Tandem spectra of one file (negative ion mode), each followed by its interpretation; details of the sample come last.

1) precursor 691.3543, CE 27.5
> (416.149 2)
> (415.145 27) "C15H27O13-"
> (398.138 2)
> (397.135 24)
> (294.215 10)
> (293.212 100) "C18H29O3-"
> (275.201 4) "C18H27O2-"
> (235.082 3)
> (223.134 6) "C13H19O3-"
> (195.139 8) "C12H19O2-"
> (179.056 2)
> (161.046 2)
> (125.024 3)
> (119.035 3)
> (113.024 5) "C5H5O3-"
> (101.024 10) "C4H5O3-"
> (89.024 11) "C3H5O3-"
> (87.009 3)
> (85.030 3)
> (71.014 13) "C3H3O2-"
> (59.014 16) "C2H3O2-"
Call: Tentative composition C33H55O15-.

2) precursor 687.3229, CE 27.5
> (687.323 100) "precursor"
> (477.196 3)
> (466.198 2)
> (253.092 4)
> (241.108 3) "C12H17O5-"
> (227.129 3) "C12H19O4-"
> (209.118 43) "C12H17O3-"
> (198.121 2)
> (197.118 58) "C11H17O3-"
> (179.108 6) "C11H15O2-"
> (163.113 3) "C11H15O-"
> (161.098 3) "C11H13O-"
> (151.113 3) "C10H15O-"
> (126.905 3)
> (101.025 4) "C4H5O3-"
> (89.024 2)
> (83.050 3) "C5H7O-"
> (71.050 2) "C4H7O-"
> (71.014 5) "C3H3O2-"
> (69.034 3) "C4H5O-"
> (61.988 5)
> (59.014 6) "C2H3O2-"
Call: Ion C33H51O15-, likely [M-H]- of C33H52O15; structure open.

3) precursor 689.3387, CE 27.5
> (689.339 5) "precursor"
> (671.329 4) "C33H51O14- (H2O lost)"
> (461.203 5) "C21H33O11-"
> (253.093 10) "C9H17O8-"
> (235.082 4)
> (227.129 14) "C12H19O4-"
> (225.113 22) "C12H17O4-"
> (210.122 4)
> (209.118 100) "C12H17O3-"
> (207.102 21) "C12H15O3-"
> (201.113 14) "C10H17O4-"
> (181.123 4)
> (171.103 32) "C9H15O3-"
> (163.113 10) "C11H15O-"
> (126.905 54)
> (109.066 9) "C7H9O-"
> (101.024 6) "C4H5O3-"
> (85.030 6) "C4H5O2-"
> (83.050 7) "C5H7O-"
> (71.014 58) "C3H3O2-"
> (61.988 9)
> (59.014 9) "C2H3O2-"
Call: Tentative composition C33H53O15-.

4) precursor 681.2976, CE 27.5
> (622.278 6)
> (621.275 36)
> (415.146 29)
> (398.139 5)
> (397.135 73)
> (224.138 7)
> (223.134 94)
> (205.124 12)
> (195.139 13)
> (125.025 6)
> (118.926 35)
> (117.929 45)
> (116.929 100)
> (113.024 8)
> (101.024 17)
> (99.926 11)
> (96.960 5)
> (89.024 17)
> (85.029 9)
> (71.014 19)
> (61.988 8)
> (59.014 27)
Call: Small ions: 125.025 C6H5O3-, 113.024 C5H5O3-, 101.024 C4H5O3-, 89.024 C3H5O3-, 85.029 C4H5O2-, 71.014 C3H3O2-, 59.014 C2H3O2-. Commonly read as 89.024 (lactate), though other structures fit. Formula: undetermined. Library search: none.

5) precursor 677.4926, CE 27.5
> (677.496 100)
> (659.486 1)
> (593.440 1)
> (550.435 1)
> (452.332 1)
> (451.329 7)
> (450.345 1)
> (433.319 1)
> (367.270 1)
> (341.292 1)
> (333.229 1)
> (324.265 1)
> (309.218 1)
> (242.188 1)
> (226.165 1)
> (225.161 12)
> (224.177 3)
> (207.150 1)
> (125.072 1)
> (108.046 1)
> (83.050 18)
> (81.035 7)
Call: Small ions: 83.050 C5H7O-, 81.035 C5H5O-. Formula: undetermined. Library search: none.

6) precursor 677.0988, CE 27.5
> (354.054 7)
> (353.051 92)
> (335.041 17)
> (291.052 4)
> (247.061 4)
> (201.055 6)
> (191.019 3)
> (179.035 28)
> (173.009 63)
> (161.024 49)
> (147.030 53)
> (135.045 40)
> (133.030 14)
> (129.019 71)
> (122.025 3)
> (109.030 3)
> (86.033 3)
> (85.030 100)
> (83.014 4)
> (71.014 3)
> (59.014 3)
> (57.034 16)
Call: Small ions: 129.019 C5H5O4-, 85.030 C4H5O2-, 57.034 C3H5O-. Formula: undetermined. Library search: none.

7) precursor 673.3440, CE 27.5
> (253.093 5) "C9H17O8-"
> (227.129 13) "C12H19O4-"
> (210.122 5)
> (209.118 100) "C12H17O3-"
> (163.113 3)
> (83.050 4) "C5H7O-"
Call: Likely the lipid MGDG 24:4;O4 (C33H54O14, [M-H]-).

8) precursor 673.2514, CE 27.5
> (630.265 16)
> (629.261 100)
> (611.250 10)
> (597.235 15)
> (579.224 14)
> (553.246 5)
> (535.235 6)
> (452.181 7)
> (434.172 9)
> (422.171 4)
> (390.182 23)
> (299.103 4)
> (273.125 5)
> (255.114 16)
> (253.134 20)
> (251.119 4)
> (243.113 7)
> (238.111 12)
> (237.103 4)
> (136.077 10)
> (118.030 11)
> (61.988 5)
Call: Precursor loses CO2 to 629.261. Small ions: 136.077 C8H10NO-. Ranked ion formulas (unconfirmed): C35H37N4O10- (score 0.11, explains 87%). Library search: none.

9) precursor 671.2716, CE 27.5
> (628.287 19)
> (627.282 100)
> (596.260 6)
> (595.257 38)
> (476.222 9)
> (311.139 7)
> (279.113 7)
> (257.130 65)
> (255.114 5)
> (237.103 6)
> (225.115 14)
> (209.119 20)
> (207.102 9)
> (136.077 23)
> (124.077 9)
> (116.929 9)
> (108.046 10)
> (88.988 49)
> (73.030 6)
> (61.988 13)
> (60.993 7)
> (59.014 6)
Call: Precursor loses CO2 to 627.282. Small ions: 136.077 C8H10NO-, 124.077 C7H10NO-, 108.046 C6H6NO-, 73.030 C3H5O2-, 59.014 C2H3O2-. Formula: undetermined. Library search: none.

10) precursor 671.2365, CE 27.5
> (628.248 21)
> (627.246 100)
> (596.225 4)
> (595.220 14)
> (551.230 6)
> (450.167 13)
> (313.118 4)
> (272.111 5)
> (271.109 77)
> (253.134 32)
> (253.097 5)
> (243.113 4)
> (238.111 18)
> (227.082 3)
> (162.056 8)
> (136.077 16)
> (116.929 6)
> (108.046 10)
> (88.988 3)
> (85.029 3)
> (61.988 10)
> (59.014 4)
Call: Small ions: 136.077 C8H10NO-, 108.046 C6H6NO-. Ranked ion formulas (unconfirmed): C35H35N4O10- (score 0.11, explains 88%). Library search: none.

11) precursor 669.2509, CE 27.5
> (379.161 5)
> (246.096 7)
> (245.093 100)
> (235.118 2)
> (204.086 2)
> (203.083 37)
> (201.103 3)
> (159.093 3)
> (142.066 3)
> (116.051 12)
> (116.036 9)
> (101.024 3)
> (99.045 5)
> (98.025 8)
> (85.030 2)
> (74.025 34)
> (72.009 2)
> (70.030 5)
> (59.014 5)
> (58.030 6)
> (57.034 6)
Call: Small ions: 116.051 C8H6N-, 116.036 C4H6NO3-, 99.045 C5H7O2-, 98.025 C4H4NO2-, 74.025 C2H4NO2-, 70.030 C3H4NO-, 58.030 C2H4NO-, 57.034 C3H5O-. Commonly read as 74.025 (glycinate), though other structures fit. Formula: undetermined. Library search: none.

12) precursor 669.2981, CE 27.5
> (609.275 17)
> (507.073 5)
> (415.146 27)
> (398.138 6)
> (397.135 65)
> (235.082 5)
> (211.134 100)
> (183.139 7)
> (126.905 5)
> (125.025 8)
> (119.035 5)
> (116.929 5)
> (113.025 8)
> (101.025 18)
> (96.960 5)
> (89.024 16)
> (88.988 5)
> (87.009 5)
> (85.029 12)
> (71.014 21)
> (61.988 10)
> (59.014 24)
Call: Small ions: 125.025 C6H5O3-, 113.025 C5H5O3-, 101.025 C4H5O3-, 89.024 C3H5O3-, 85.029 C4H5O2-, 71.014 C3H3O2-, 59.014 C2H3O2-. Commonly read as 89.024 (lactate), though other structures fit. Ranked ion formulas (unconfirmed): C42H41N2O6- (score 0.13, explains 85%). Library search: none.

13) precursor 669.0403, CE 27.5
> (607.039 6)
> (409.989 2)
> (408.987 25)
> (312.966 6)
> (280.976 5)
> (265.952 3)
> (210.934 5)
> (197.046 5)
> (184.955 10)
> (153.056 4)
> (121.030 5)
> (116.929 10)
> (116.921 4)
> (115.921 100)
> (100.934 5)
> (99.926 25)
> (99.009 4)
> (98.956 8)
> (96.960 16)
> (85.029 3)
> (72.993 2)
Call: Reads as inorganic or metal-containing ion.

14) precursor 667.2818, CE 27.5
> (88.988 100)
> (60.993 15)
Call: Ranked ion formulas (unconfirmed): C29H47O17- (score 0.87, explains 87%); C42H39N2O6- (score 0.10, explains 93%). If C29H47O17-: peaks explained: 88.988 C2HO4-, 60.993 CHO3-. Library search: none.

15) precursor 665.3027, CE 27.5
> (543.281 5) "C27H43O11-"
> (325.203 3)
> (307.192 8) "C18H27O4-"
> (253.093 3)
> (209.118 4) "C12H17O3-"
> (116.929 2)
> (103.004 100) "C3H3O4-"
> (101.025 2)
> (85.030 3)
> (75.009 76) "C2H3O3-"
> (61.988 2)
> (59.014 6) "C2H3O2-"
Call: Tentative composition C30H49O16-.

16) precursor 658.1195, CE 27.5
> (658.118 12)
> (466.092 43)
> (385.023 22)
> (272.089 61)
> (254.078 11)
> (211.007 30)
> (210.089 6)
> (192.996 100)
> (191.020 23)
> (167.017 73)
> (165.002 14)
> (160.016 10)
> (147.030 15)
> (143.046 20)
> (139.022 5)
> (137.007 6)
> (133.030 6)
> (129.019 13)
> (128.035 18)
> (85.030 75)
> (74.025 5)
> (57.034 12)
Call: Small ions: 143.046 C5H7N2O3-, 129.019 C5H5O4-, 128.035 C5H6NO3-, 85.030 C4H5O2-, 74.025 C2H4NO2-, 57.034 C3H5O-. Ranked ion formulas (unconfirmed): C25H28N3O16S- (score 0.19, explains 100%). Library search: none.

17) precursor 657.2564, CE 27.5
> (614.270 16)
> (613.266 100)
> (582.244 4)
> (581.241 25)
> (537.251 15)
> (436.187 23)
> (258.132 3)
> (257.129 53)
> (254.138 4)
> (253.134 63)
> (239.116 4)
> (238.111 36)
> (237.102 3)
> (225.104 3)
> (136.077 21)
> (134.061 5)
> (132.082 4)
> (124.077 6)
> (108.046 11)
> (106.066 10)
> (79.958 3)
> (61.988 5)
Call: Precursor loses CO2 to 613.266. Small ions: 136.077 C8H10NO-, 124.077 C7H10NO-, 108.046 C6H6NO-, 106.066 C7H8N-. Ranked ion formulas (unconfirmed): C35H37N4O9- (score 0.09, explains 88%). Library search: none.

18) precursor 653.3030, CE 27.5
> (116.929 6)
> (96.960 2)
> (89.024 2)
> (88.988 100) "C2HO4-"
> (85.029 4)
> (61.988 6)
> (60.993 15) "CHO3-"
> (59.014 3)
Call: Tentative composition C29H49O16-.

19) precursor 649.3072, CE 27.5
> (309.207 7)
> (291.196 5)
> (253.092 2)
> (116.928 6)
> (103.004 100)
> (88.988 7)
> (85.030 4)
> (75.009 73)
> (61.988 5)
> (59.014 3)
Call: Small ions: 103.004 C3H3O4-, 75.009 C2H3O3-. Formula: undetermined. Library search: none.

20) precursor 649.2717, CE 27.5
> (305.176 100) "C18H25O4-"
> (253.093 57) "C9H17O8-"
> (225.113 56)
> (209.118 90) "C12H17O3-"
> (207.102 27) "C12H15O3-"
> (201.113 87) "C10H17O4-"
> (171.103 52) "C9H15O3-"
> (169.087 94) "C9H13O3-"
> (141.092 25) "C8H13O2-"
> (139.076 35) "C8H11O2-"
> (126.906 30)
> (125.061 90) "C7H9O2-"
> (116.929 66)
> (101.025 34) "C4H5O3-"
> (99.009 22) "C4H3O3-"
> (97.066 35) "C6H9O-"
> (96.960 48)
> (89.024 23) "C3H5O3-"
> (85.029 36) "C4H5O2-"
> (71.014 54) "C3H3O2-"
> (61.988 91)
> (59.014 62) "C2H3O2-"
Call: Tentative composition C29H45O16-.

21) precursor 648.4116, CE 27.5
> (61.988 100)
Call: Tentative composition C36H58NO9-.

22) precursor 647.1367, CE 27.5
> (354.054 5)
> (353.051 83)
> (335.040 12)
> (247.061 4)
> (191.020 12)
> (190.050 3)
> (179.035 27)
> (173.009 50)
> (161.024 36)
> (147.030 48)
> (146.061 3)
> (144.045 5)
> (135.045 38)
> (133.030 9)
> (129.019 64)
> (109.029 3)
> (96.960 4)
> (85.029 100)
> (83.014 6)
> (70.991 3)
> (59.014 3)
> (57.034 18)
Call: Small ions: 85.029 C4H5O2-, 83.014 C4H3O2-, 57.034 C3H5O-. Formula: undetermined. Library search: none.

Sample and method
Species named by the depositors: Begonia cucullata
Acquired on: Q Exactive
Title: Reference metabolome of Begonia cucullata, several tissues, redundant spectra removed
